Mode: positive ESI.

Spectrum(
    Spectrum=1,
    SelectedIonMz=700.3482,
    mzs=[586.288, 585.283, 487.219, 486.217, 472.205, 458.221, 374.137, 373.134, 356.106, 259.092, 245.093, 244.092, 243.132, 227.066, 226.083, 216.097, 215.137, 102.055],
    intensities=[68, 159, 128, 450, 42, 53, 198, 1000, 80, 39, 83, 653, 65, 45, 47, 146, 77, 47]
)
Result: No confident match or formula. It comes off at 210 s.

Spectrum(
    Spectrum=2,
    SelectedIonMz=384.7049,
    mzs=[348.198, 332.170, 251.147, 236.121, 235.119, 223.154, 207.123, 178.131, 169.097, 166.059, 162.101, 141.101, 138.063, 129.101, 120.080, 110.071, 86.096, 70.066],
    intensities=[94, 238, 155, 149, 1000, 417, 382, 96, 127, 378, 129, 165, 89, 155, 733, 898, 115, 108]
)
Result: Small ions: 120.080 C8H10N+, 110.071 C5H8N3+, 86.096 C5H12N+. Commonly read as 120.080 (phenylalanine immonium), 110.071 (histidine immonium), though other structures fit. It comes off at 211 s.

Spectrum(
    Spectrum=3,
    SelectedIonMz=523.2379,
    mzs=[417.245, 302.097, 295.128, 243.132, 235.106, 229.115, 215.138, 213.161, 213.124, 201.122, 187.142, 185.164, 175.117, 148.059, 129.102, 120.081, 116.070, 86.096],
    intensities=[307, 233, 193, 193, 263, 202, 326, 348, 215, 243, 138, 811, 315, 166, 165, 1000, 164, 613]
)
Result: Ion formula probably C24H35N4O9+. This scan alone may not settle the call. It comes off at 211 s.
Peak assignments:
  m/z 86.096 C5H12N+
  m/z 116.070 C5H10NO2+
  m/z 120.081 C8H10N+
  m/z 129.102 C6H13N2O+
  m/z 213.124 C10H17N2O3+
  m/z 213.161 C11H21N2O2+
  m/z 229.115 C5H17N4O6+
  m/z 295.128 C14H19N2O5+
Candidates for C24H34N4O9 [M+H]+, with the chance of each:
  CC(C)CC(NC(=O)C(CC(=O)O)NC(=O)C(N)Cc1ccccc1)C(=O)NC(CCC(=O)O)C(=O)O (in silico) 0.10
  other 0.90

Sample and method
Source given for the study: food metagenome
Instrument: maXis
Run details: method: C18 reversed-phase UHPLC, maXis Impact, positive mode; material: turkey; extract: ethanol
Data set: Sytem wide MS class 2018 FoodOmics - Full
